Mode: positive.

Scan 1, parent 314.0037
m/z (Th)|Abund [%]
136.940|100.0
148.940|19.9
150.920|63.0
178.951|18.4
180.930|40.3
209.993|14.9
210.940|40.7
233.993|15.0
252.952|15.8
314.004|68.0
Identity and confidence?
Likely inorganic or metal-containing ion. Retention time: 1.0 min.

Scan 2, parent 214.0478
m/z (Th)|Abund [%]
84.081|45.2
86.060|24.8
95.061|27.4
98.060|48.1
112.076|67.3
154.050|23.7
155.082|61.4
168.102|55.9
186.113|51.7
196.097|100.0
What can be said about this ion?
The ion is C7H13KNO4+. This ion alone may not settle the call. Retention time: 1.1 min.

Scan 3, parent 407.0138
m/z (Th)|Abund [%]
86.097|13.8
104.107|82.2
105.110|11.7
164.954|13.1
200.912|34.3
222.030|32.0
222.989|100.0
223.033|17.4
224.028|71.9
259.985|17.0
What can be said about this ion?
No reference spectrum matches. Formula: undetermined. Fragments with one fitting formula: 104.107 C5H14NO+, 86.097 C5H12N+. Often a marker: 104.107 (choline); isomers are possible. Retention time: 1.1 min.

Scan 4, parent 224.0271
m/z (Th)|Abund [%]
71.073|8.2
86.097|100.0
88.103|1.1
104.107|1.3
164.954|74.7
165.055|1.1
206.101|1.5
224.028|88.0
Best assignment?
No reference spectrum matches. Formula: undetermined. Losses from the precursor: C3H9N to 164.954. Retention time: 1.1 min.

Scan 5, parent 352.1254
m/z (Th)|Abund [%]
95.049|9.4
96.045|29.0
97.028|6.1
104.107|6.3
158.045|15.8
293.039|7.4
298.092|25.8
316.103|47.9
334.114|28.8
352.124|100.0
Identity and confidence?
Ion C13H22NO10+, likely [M+H]+ of C13H21NO10; structure open. Retention time: 1.1 min.
Peak formulas, by exact mass: 95.049 C6H7O+ | 96.045 C5H6NO+ | 97.028 C5H5O2+ | 104.107 C5H14NO+ | 158.045 C6H8NO4+ (C7H14O6 lost) | 298.092 C13H16NO7+ (3 H2O lost) | 316.103 C13H18NO8+ (2 H2O lost) | 334.114 C13H20NO9+ (H2O lost) | 352.124 precursor

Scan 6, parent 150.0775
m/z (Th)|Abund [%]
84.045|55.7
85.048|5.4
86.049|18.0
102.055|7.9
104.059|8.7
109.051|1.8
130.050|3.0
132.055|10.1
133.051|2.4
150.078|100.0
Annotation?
Ion C6H8N5+, likely [M+H]+ of C6H7N5; structure open. Retention time: 1.1 min.

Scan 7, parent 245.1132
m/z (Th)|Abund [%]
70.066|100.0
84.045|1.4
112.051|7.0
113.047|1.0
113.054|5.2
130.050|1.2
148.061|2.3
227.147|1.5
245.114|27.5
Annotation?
Tentatively Prolylglutamic acid, O=C(O)CCC(NC(=O)C1CCCN1)C(=O)O or a related isomer (C10H16N2O5, [M+H]+). Retention time: 1.2 min.
Possible structures for C10H16N2O5 [M+H]+ (probability): Prolylglutamic acid, O=C(O)CCC(NC(=O)C1CCCN1)C(=O)O 0.51 | other 0.49
Peak formulas, by exact mass: 70.066 C4H8N+ (C6H9NO5 lost) | 245.114 precursor

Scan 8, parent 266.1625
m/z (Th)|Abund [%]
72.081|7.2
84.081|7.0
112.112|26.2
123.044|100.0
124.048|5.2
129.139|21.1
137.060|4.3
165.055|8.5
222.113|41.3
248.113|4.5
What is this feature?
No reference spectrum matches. Formula: undetermined. Fragments with one fitting formula: 129.139 C7H17N2+, 112.112 C7H14N+, 84.081 C5H10N+, 72.081 C4H10N+. Retention time: 1.2 min.

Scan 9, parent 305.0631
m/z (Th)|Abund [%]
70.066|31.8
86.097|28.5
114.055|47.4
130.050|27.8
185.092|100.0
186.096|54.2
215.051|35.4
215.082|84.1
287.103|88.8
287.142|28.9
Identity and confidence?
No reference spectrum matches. Formula: undetermined. Fragments with one fitting formula: 130.050 C5H8NO3+, 114.055 C5H8NO2+, 86.097 C5H12N+, 70.066 C4H8N+. Often a marker: 86.097 (leucine or isoleucine immonium), 70.066 (proline immonium); isomers are possible. Retention time: 1.3 min.

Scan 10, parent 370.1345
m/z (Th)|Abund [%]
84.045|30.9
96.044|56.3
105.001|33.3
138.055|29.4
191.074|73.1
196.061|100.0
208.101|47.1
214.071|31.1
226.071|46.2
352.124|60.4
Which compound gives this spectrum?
Best ion formula, uncertain: C13H24NO11+. Retention time: 1.5 min.
Peak formulas, by exact mass: 84.045 C4H6NO+ | 96.044 C5H6NO+ | 138.055 C7H8NO2+ | 196.061 C9H10NO4+ (C4H14O7 lost) | 226.071 C10H12NO5+ (C3H12O6 lost) | 352.124 C13H22NO10+ (H2O lost)

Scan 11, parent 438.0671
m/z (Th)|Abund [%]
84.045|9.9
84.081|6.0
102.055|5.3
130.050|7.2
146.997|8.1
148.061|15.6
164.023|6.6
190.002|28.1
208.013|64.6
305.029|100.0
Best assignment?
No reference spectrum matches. Formula: undetermined. Fragments with one fitting formula: 130.050 C5H8NO3+, 102.055 C4H8NO2+, 84.081 C5H10N+, 84.045 C4H6NO+. Retention time: 1.5 min.

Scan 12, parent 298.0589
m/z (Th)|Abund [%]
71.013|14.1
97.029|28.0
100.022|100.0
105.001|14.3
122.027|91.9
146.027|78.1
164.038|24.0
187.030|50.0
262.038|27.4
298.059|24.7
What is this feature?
Best ion formula, uncertain: C9H16NO8S+. Retention time: 1.6 min.
Possible structures for C9H15NO8S [M+H]+ (probability): O=C(O)C(CS)NC1OC(C(=O)O)C(O)C(O)C1O (in silico) 0.08 | O=C(O)C(CS)NC(=O)C1OC(O)C(O)C(O)C1O (in silico) 0.03 | other 0.89
Peak formulas, by exact mass: 71.013 C3H3O2+ | 97.029 C5H5O2+ | 100.022 C4H6NS+ (C5H10O8 lost) | 105.001 C3H5O2S+ (C6H11NO6 lost) | 122.027 C3H8NO2S+ (C6H8O6 lost) | 146.027 C5H8NO2S+ (C4H8O6 lost) | 164.038 C5H10NO3S+ (C4H6O5 lost) | 187.030 C7H9NO3S+• | 262.038 C9H12NO6S+ (2 H2O lost) | 298.059 precursor

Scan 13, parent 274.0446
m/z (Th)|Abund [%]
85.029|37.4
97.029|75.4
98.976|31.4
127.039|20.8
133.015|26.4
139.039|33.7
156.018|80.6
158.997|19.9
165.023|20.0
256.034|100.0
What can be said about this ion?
Reads as calcium adduct ion (CaC6H15N2O6Na+). Retention time: 1.6 min.

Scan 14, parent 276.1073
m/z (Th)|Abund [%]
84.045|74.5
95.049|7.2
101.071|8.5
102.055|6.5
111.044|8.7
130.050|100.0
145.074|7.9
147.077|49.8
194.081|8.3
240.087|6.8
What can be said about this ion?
Best ion formula, uncertain: C11H18NO7+. This ion alone may not settle the call. Retention time: 1.6 min.
Peak formulas, by exact mass: 84.045 C4H6NO+ (C7H12O6 lost) | 95.049 C6H7O+ (C5H11NO6 lost) | 102.055 C4H8NO2+ (C7H10O5 lost) | 111.044 C6H7O2+ (C5H11NO5 lost) | 130.050 C5H8NO3+ (C6H10O4 lost) | 194.081 C10H12NO3+ (CH6O4 lost) | 240.087 C11H14NO5+ (2 H2O lost)

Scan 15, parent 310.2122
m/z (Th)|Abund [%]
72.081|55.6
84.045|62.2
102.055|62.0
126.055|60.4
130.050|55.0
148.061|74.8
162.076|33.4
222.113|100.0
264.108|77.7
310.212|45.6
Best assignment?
Ion C16H28N3O3+, likely [M+H]+ of C16H27N3O3; structure open. Retention time: 1.7 min.
Possible structures for C16H27N3O3 [M+H]+ (probability): NCCCCNCCCNC(=O)CCc1ccc(O)c(O)c1 0.23 | NCCCNCCCCNC(=O)CCc1ccc(O)c(O)c1 0.15 | other 0.62
Peak formulas, by exact mass: 72.081 C4H10N+ | 84.045 C4H6NO+ | 102.055 C4H8NO2+ | 126.055 C6H8NO2+ (C10H20N2O lost) | 130.050 C5H8NO3+ (C11H20N2 lost) | 222.113 C12H16NO3+ (C4H12N2 lost) | 310.212 precursor

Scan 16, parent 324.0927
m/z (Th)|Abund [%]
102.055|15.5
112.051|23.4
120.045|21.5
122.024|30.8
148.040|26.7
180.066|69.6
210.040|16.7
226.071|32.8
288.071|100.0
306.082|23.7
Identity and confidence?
Best ion formula, uncertain: C11H18NO10+. A better scan would help confirm this. Retention time: 1.8 min.
Peak formulas, by exact mass: 102.055 C4H8NO2+ | 120.045 C7H6NO+ | 122.024 C6H4NO2+ | 148.040 C8H6NO2+ (C3H12O8 lost) | 180.066 C9H10NO3+ (C2H8O7 lost) | 210.040 C9H8NO5+ (C2H10O5 lost) | 226.071 C10H12NO5+ (CH6O5 lost) | 288.071 C11H14NO8+ (2 H2O lost) | 306.082 C11H16NO9+ (H2O lost)

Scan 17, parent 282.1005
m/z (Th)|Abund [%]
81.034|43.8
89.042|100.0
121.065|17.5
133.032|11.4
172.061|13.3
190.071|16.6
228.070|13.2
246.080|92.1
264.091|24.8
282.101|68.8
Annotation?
Best ion formula, uncertain: C10H20NO6S+. Retention time: 1.8 min.
Possible structures for C10H19NO6S [M+H]+ (probability): CSCCCNC(=O)C1OC(O)C(O)C(O)C1O (in silico) 0.12 | other 0.88
Peak formulas, by exact mass: 81.034 C5H5O+ | 89.042 C4H9S+ (C6H11NO6 lost) | 121.065 C8H9O+ (C2H11NO5S lost) | 133.032 C5H9O2S+ (C5H11NO4 lost) | 172.061 C7H10NO4+ (C3H10O2S lost) | 190.071 C7H12NO5+ (C3H8OS lost) | 228.070 C10H14NO3S+ (3 H2O lost) | 246.080 C10H16NO4S+ (2 H2O lost) | 264.091 C10H18NO5S+ (H2O lost) | 282.101 precursor

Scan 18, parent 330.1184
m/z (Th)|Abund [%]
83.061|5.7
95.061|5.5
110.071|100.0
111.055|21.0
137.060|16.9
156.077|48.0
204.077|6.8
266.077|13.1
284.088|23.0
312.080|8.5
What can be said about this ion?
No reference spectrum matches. Formula: undetermined. Fragments with one fitting formula: 111.055 C5H7N2O+, 110.071 C5H8N3+, 95.061 C5H7N2+, 83.061 C4H7N2+. Often a marker: 110.071 (histidine immonium); isomers are possible. Retention time: 1.8 min.

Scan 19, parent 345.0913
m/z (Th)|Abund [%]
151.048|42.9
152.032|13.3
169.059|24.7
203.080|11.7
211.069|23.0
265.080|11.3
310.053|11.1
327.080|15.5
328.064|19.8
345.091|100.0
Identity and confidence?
Best ion formula, uncertain: C11H18N2NaO9+. Retention time: 2.0 min.
Possible structures for C11H18N2O9 [M+Na]+ (probability): NC(=O)CCC(NC1OC(C(=O)O)C(O)C(O)C1O)C(=O)O (in silico) 0.11 | other 0.89
Peak formulas, by exact mass: 151.048 C5H8N2NaO2+ (C6H10O7 lost) | 152.032 C5H7NNaO3+ (C6H11NO6 lost) | 169.059 C5H10N2NaO3+ (C6H8O6 lost) | 203.080 C9H12N2NaO2+ (C2H6O7 lost) | 211.069 C7H12N2NaO4+ (C4H6O5 lost) | 265.080 C10H14N2NaO5+ (CH4O4 lost) | 327.080 C11H16N2NaO8+ (H2O lost) | 328.064 C11H15NNaO9+ (NH3 lost) | 345.091 precursor

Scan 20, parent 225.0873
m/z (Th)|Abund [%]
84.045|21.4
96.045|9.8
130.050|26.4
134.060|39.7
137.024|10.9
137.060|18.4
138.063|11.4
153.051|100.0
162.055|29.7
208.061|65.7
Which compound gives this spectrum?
Best ion formula, uncertain: C10H13N2O4+. Retention time: 2.0 min.
Peak formulas, by exact mass: 84.045 C4H6NO+ (C6H7NO3 lost) | 96.045 C5H6NO+ (C5H7NO3 lost) | 130.050 C5H8NO3+ (C5H5NO lost) | 134.060 C8H8NO+ (C2H5NO3 lost) | 137.024 C7H5O3+ (C3H8N2O lost) | 137.060 C8H9O2+ (C2H4N2O2 lost) | 162.055 C9H8NO2+ (CH5NO2 lost) | 208.061 C10H10NO4+ (NH3 lost)

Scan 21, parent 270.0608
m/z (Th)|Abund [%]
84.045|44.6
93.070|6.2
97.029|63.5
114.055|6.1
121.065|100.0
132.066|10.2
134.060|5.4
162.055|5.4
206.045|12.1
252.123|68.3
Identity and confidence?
Best ion formula, uncertain: C11H12NO7+. This ion alone may not settle the call. Retention time: 2.0 min.
Peak formulas, by exact mass: 84.045 C4H6NO+ (C7H6O6 lost) | 93.070 C7H9+ (C4H3NO7 lost) | 97.029 C5H5O2+ (C6H7NO5 lost) | 114.055 C5H8NO2+ (C6H4O5 lost) | 121.065 C8H9O+ (C3H3NO6 lost) | 134.060 C8H8NO+ (C3H4O6 lost) | 162.055 C9H8NO2+ (C2H4O5 lost) | 206.045 C10H8NO4+ (CH2O2 + H2O lost)

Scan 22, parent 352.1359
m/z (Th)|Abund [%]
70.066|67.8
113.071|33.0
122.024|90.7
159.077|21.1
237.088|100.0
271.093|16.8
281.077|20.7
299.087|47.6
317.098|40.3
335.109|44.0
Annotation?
Likely metal adduct ion. Retention time: 2.2 min.

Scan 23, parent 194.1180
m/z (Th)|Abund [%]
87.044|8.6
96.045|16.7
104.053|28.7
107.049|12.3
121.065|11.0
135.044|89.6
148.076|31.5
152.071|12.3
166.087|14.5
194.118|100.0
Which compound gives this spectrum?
Ion C11H16NO2+, likely [M+H]+ of C11H15NO2; structure open. Retention time: 2.2 min.
Possible structures (probability): isoproterenol, CC(C)NCC(O)c1ccc(O)c(O)c1 as [M+H-H2O]+ 0.05 | 2-phenyl-2-(propylamino)acetic acid, CCCNC(C(=O)O)c1ccccc1 as [M+H]+ 0.05 | 2-phenyl-2-(propan-2-ylamino)acetic acid, CC(C)NC(C(=O)O)c1ccccc1 as [M+H]+ 0.03 | other 0.87
Peak formulas, by exact mass: 87.044 C4H7O2+ (C7H9N lost) | 96.045 C5H6NO+ (C6H10O lost) | 107.049 C7H7O+ (C4H9NO lost) | 121.065 C8H9O+ (C3H7NO lost) | 135.044 C8H7O2+ (C3H9N lost) | 148.076 C9H10NO+ (C2H6O lost) | 152.071 C8H10NO2+ (C3H6 lost) | 166.087 C9H12NO2+ (C2H4 lost) | 194.118 precursor

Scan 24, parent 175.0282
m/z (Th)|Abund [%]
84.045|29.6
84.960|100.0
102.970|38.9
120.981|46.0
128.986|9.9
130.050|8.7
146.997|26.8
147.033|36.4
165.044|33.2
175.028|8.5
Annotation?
Reads as calcium adduct ion (CaC5H11O4+). Retention time: 2.3 min.

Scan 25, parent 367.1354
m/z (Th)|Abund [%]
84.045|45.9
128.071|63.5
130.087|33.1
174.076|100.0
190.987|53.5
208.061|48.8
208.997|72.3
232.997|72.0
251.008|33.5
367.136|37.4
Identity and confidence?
Ion C13H23N2O10+, likely [M+H]+ of C13H22N2O10; structure open. Retention time: 2.4 min.
Peak formulas, by exact mass: 84.045 C4H6NO+ | 128.071 C6H10NO2+ | 130.087 C6H12NO2+ | 174.076 C7H12NO4+ (C6H11NO6 lost) | 208.061 C10H10NO4+ (C3H13NO6 lost) | 367.136 precursor

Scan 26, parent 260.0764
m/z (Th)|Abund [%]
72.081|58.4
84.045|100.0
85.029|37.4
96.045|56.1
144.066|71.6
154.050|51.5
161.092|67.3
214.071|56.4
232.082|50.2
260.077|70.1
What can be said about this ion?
Best ion formula, uncertain: C10H14NO7+. This ion alone may not settle the call. Retention time: 2.8 min.
Peak formulas, by exact mass: 72.081 C4H10N+ (C6H4O7 lost) | 84.045 C4H6NO+ (C6H8O6 lost) | 85.029 C4H5O2+ (C6H9NO5 lost) | 96.045 C5H6NO+ (C5H8O6 lost) | 144.066 C6H10NO3+ (C4H4O4 lost) | 154.050 C7H8NO3+ (C3H6O4 lost) | 214.071 C9H12NO5+ (CH2O2 lost) | 232.082 C9H14NO6+ (CO lost) | 260.077 precursor

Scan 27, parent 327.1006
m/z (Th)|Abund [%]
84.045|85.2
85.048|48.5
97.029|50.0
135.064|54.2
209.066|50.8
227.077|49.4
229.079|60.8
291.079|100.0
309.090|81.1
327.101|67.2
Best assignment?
Best ion formula, uncertain: C14H19N2O5S+. Retention time: 2.8 min.
Peak formulas, by exact mass: 84.045 C4H6NO+ | 97.029 C5H5O2+ | 229.079 C13H13N2S+ (CH6O5 lost) | 291.079 C14H15N2O3S+ (2 H2O lost) | 309.090 C14H17N2O4S+ (H2O lost) | 327.101 precursor

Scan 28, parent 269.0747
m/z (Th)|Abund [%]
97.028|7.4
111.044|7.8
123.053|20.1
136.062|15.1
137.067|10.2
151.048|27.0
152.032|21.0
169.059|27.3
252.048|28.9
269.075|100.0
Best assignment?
Best ion formula, uncertain: C9H14N2NaO6+. Retention time: 3.0 min.
Possible structures for C9H14N2O6 [M+Na]+ (probability): succinylglutamine, NC(=O)CCC(NC(=O)CCC(=O)O)C(=O)O 0.22 | other 0.78
Peak formulas, by exact mass: 97.028 C5H5O2+ (C4H9N2NaO4 lost) | 111.044 C6H7O2+ (C3H7N2NaO4 lost) | 123.053 C4H8N2NaO+ (C5H6O5 lost) | 151.048 C5H8N2NaO2+ (C4H6O4 lost) | 152.032 C5H7NNaO3+ (C4H7NO3 lost) | 169.059 C5H10N2NaO3+ (C4H4O3 lost) | 252.048 C9H11NNaO6+ (NH3 lost) | 269.075 precursor

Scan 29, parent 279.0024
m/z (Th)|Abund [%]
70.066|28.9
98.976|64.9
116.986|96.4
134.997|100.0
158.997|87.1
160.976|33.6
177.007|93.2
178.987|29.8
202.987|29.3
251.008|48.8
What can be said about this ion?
Likely metal adduct ion. Retention time: 3.0 min.

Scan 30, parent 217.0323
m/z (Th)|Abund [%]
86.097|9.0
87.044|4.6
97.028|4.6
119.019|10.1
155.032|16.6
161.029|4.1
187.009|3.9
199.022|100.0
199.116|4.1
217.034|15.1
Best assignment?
Ion C6H10NaO7+, likely [M+Na]+ of C6H10O7; structure open. A better scan would help confirm this. Retention time: 3.1 min.
Possible structures for C6H10O7 [M+Na]+ (probability): 2,3,4,5-tetrahydroxy-6-oxohexanoic acid, O=CC(O)C(O)C(O)C(O)C(=O)O 0.26 | Glucuronic acid, O=C(O)C1OC(O)C(O)C(O)C1O 0.06 | beta-fructuronic acid, O=C(O)C1OC(O)(CO)C(O)C1O 0.03 | other 0.65
Peak formulas, by exact mass: 87.044 C4H7O2+ (C2H3NaO5 lost) | 97.028 C5H5O2+ (CH5NaO5 lost) | 155.032 C5H8NaO4+ (CH2O3 lost) | 199.022 C6H8NaO6+ (H2O lost) | 217.034 precursor

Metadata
Organism or sample type: Solanum lycopersicum
MS platform: Q Exactive
Extract: methanol-water (1:1)
Method: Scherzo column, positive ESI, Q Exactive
Material: Core
Title: Tomato Endophyte Positive Mode
